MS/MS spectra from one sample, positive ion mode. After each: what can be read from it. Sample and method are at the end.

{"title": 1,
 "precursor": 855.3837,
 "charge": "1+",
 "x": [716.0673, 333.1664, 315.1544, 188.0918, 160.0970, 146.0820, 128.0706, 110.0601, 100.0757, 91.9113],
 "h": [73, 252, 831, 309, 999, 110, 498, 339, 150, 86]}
Fragments with one fitting formula: 160.0970 C7H14NO3+, 128.0706 C6H10NO2+, 110.0601 C6H8NO+, 100.0757 C5H10NO+. No confident formula. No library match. RT 31 s.

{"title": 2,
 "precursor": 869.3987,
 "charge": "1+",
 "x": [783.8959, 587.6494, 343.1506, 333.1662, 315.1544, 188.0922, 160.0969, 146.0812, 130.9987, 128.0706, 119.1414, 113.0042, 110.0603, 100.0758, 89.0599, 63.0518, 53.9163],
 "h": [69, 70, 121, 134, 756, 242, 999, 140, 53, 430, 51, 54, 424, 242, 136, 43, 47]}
Fragments with one fitting formula: 160.0969 C7H14NO3+, 146.0812 C6H12NO3+, 128.0706 C6H10NO2+, 110.0603 C6H8NO+, 100.0758 C5H10NO+, 89.0599 C4H9O2+. No confident formula. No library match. RT 34 s.

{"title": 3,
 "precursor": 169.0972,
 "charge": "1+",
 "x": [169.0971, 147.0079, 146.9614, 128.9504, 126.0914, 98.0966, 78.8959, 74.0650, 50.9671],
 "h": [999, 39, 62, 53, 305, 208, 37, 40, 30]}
Tentative composition C8H13N2O2+. Another ion of the same compound would help confirm this. Confidence 0.69. RT 54 s.
Peaks: 98.0966 C6H12N+ (loss of C2HNO2); 126.0914 C7H12NO+ (loss of HNCO); 169.0971 C8H13N2O2+ precursor

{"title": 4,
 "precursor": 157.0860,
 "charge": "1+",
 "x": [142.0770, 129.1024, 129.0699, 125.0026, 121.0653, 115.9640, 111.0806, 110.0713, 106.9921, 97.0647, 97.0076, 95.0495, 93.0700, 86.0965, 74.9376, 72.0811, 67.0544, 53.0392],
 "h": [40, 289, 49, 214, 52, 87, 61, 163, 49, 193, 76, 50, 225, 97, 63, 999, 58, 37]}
Mass differences fit C2H4O2 to 97.0647, CH2O2 + H2O to 93.0700. Fragments with one fitting formula: 111.0806 C7H11O+, 110.0713 C5H8N3+, 97.0647 C6H9O+, 95.0495 C6H7O+, 93.0700 C7H9+, 67.0544 C5H7+. Commonly read as 110.0713 (histidine immonium), though other structures fit. No confident formula. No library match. RT 130 s.

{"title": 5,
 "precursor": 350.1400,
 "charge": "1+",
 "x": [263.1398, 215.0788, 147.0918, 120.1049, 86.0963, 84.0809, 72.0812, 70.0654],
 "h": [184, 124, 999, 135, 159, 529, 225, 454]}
Fragments with one fitting formula: 147.0918 C9H11N2+, 86.0963 C5H12N+, 84.0809 C5H10N+, 72.0812 C4H10N+, 70.0654 C4H8N+. Commonly read as 86.0963 (leucine or isoleucine immonium), 84.0809 (lysine or pipecolate immonium), 70.0654 (proline immonium), though other structures fit. No confident formula. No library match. RT 135 s.

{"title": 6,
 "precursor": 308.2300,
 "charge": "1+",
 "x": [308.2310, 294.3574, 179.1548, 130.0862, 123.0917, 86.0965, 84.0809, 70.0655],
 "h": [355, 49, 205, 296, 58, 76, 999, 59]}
Fragments with one fitting formula: 130.0862 C6H12NO2+, 86.0965 C5H12N+, 84.0809 C5H10N+, 70.0655 C4H8N+. Commonly read as 84.0809 (lysine or pipecolate immonium), though other structures fit. No confident formula. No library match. RT 144 s.

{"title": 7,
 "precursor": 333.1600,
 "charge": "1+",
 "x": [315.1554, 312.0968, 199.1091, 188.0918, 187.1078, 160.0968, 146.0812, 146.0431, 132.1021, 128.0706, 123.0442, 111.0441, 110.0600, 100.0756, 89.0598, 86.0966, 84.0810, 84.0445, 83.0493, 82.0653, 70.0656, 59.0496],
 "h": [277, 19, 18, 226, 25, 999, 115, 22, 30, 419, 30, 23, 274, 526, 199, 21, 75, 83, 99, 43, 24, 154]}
Fragments with one fitting formula: 160.0968 C7H14NO3+, 146.0812 C6H12NO3+, 128.0706 C6H10NO2+, 110.0600 C6H8NO+, 100.0756 C5H10NO+, 89.0598 C4H9O2+, 84.0810 C5H10N+, 84.0445 C4H6NO+, 83.0493 C5H7O+, 59.0496 C3H7O+. Commonly read as 89.0598 (polyethylene glycol unit), though other structures fit. No confident formula. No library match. RT 147 s.

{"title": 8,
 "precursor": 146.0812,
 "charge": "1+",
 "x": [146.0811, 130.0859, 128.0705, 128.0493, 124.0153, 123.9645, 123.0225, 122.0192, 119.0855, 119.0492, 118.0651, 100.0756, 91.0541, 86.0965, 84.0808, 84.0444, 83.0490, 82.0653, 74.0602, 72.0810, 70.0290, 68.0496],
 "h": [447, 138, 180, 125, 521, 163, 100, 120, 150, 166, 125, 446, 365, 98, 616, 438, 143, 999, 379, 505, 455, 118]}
Likely formula C6H11NO3 ([M+H]+, ion C6H12NO3+). Likely class: Carboxylic acids and derivatives. Confidence 0.72. RT 153 s.
Peaks: 68.0496 C4H6N+ (loss of C2H6O3); 70.0290 C3H4NO+ (loss of C3H8O2); 72.0810 C4H10N+ (loss of C2H2O3); 74.0602 C3H8NO+ (loss of C3H4O2); 82.0653 C5H8N+ (loss of CH2O2 + H2O); 83.0490 C5H7O+ (loss of CH5NO2); 84.0444 C4H6NO+ (loss of C2H6O2); 84.0808 C5H10N+ (loss of CH2O3); 100.0756 C5H10NO+ (loss of CH2O2); 128.0705 C6H10NO2+ (loss of H2O); 146.0811 C6H12NO3+ precursor
Candidates for C6H11NO3 [M+H]+, with the chance of each: 7% O=C(O)C1CCC(O)CN1; 5% 3,4-dihydroxy-3,5-dimethylpyrrolidin-2-one, CC1NC(=O)C(C)(O)C1O; 4% 2-amino-3-(hydroxymethyl)pent-3-enoic acid, CC=C(CO)C(N)C(=O)O; 84% other

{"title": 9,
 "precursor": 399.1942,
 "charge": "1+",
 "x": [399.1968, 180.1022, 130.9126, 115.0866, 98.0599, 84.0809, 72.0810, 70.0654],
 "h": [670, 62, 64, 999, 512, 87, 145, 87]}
Tentative formulas, best first: C19H31N2O5S+ (score 0.65, explains 92%). If right, neutral C19H30N2O5S, [M+H]+. Under C19H31N2O5S+: main product ions: 180.1022 C10H14NO2+, 115.0866 C5H11N2O+, 98.0599 C5H8NO+, 84.0809 C5H10N+, 72.0810 C4H10N+, 70.0654 C4H8N+. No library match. RT 182 s.

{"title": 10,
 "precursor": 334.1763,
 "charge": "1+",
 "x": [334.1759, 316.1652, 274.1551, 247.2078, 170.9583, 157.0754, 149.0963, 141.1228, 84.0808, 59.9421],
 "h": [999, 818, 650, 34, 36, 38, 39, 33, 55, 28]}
Likely formula C17H23N3O4 ([M+H]+, ion C17H24N3O4+). Confidence 0.89. RT 182 s.
Peaks: 84.0808 C5H10N+; 149.0963 C10H13O+; 157.0754 C10H9N2+; 274.1551 C15H20N3O2+ (loss of C2H4O2); 316.1652 C17H22N3O3+ (loss of H2O); 334.1759 C17H24N3O4+ precursor

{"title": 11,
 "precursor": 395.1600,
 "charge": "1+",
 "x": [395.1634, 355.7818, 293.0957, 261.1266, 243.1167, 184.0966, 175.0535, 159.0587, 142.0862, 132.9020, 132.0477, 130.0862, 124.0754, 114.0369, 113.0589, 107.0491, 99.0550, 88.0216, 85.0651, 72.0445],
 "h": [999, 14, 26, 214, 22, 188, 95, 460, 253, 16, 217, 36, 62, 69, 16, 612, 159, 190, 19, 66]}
Fragments with one fitting formula: 142.0862 C7H12NO2+, 130.0862 C6H12NO2+, 107.0491 C7H7O+, 99.0550 C4H7N2O+, 72.0445 C3H6NO+. No confident formula. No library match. RT 194 s.

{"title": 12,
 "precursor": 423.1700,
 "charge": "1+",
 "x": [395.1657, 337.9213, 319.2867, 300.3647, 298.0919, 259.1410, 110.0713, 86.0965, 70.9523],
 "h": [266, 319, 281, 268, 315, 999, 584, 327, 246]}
Fragments with one fitting formula: 110.0713 C5H8N3+, 86.0965 C5H12N+. Commonly read as 110.0713 (histidine immonium), 86.0965 (leucine or isoleucine immonium), though other structures fit. No confident formula. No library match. RT 204 s.

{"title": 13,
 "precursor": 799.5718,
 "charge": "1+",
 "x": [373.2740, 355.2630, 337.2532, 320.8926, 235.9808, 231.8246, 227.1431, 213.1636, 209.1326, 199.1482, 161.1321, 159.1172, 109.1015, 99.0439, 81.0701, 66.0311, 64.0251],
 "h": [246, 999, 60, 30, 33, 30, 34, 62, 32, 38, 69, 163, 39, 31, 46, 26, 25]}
Tentative composition C48H79O9+. Another ion of the same compound would help confirm this. Confidence 0.79. RT 271 s.
Peaks: 81.0701 C6H9+; 159.1172 C12H15+; 161.1321 C12H17+; 213.1636 C16H21+; 337.2532 C24H33O+; 355.2630 C24H35O2+; 373.2740 C24H37O3+

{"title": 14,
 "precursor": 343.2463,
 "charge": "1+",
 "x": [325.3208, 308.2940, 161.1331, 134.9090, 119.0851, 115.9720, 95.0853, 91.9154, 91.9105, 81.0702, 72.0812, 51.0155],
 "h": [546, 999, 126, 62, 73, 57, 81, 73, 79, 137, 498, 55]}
Fragments with one fitting formula: 161.1331 C12H17+, 119.0851 C9H11+, 95.0853 C7H11+, 81.0702 C6H9+, 72.0812 C4H10N+. No confident formula. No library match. RT 298 s.

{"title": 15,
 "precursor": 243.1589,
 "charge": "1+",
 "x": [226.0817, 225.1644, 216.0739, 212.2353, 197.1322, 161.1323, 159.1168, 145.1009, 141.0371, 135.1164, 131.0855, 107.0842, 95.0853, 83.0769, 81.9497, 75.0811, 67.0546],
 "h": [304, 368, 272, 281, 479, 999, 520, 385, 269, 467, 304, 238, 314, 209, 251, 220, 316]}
Tentative composition C13H23O4+. Confidence 0.62. RT 302 s.
Peaks: 67.0546 C5H7+; 75.0811 C4H11O+; 95.0853 C7H11+; 131.0855 C10H11+; 135.1164 C10H15+; 145.1009 C11H13+ (loss of C2H10O4); 159.1168 C12H15+ (loss of CH8O4); 161.1323 C12H17+ (loss of CH6O4)

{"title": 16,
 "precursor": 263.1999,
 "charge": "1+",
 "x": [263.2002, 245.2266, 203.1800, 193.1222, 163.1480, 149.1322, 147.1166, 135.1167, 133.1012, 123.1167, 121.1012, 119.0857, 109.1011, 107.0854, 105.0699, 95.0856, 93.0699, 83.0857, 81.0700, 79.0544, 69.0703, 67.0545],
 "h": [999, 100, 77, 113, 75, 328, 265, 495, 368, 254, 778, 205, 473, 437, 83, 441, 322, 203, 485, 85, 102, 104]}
Tentatively the lipid FA 17:3;O (C17H28O3, [M+H-H2O]+). Confidence 0.55. RT 313 s.
Peaks: 67.0545 C5H7+; 69.0703 C5H9+; 79.0544 C6H7+; 81.0700 C6H9+; 83.0857 C6H11+; 93.0699 C7H9+; 95.0856 C7H11+; 105.0699 C8H9+; 107.0854 C8H11+; 109.1011 C8H13+; 119.0857 C9H11+; 121.1012 C9H13+; 123.1167 C9H15+; 133.1012 C10H13+; 135.1167 C10H15+; 147.1166 C11H15+; 149.1322 C11H17+; 163.1480 C12H19+; 193.1222 C12H17O2+ (loss of C5H10); 203.1800 C15H23+ (loss of C2H4O2); 263.2002 C17H27O2+ precursor

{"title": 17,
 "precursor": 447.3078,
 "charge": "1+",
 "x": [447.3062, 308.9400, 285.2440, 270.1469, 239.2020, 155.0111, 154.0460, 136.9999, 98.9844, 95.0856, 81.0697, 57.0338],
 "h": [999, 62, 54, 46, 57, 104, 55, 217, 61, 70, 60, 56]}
Fragments with one fitting formula: 95.0856 C7H11+, 81.0697 C6H9+, 57.0338 C3H5O+. No confident formula. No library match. RT 354 s.

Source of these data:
Species: Mus musculus
Acquired on: Q Exactive
Social defeat: SD
Method: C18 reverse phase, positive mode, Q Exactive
Time: day -1
Setting: normal light:dark cycle
Material: feces
Treatment: vehicle (borate-buffered saline)
Latitude and longitude as deposited: 40.10 N, 107.25 W
Strain: C57BL/6N
Data set: ONR Primary - Stool
Keywords: GNPS, stool, sleep, metabolomics
